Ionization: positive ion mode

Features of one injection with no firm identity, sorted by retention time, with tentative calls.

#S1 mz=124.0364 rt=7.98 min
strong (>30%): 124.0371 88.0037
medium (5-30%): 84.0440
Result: Best ion formula, uncertain: C4H7NNaO2+. A better scan would help confirm this.

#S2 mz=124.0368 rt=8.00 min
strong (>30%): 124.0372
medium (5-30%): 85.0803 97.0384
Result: Best ion formula, uncertain: C4H7NNaO2+. A better scan would help confirm this.

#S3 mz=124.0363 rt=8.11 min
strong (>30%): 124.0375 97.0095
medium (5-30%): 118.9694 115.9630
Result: Best ion formula, uncertain: C4H7NNaO2+. A better scan would help confirm this.

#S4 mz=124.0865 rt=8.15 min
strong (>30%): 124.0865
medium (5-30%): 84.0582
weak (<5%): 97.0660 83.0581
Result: Best ion formula, uncertain: C6H10N3+.

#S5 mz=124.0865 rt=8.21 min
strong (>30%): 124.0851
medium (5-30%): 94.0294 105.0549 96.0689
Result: Best ion formula, uncertain: C6H10N3+. A better scan would help confirm this.

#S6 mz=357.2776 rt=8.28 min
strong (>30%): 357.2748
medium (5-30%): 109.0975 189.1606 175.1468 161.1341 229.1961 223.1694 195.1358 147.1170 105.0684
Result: Fragments with one fitting formula: 147.1170 C11H15+. No confident formula. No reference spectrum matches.

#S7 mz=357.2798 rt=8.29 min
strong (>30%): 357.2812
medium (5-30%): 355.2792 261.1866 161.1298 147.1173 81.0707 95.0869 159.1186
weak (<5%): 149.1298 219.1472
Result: Fragments with one fitting formula: 147.1173 C11H15+, 81.0707 C6H9+. No confident formula. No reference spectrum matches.

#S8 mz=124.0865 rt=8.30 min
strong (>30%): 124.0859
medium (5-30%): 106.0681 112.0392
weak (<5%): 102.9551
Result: Best ion formula, uncertain: C6H10N3+.
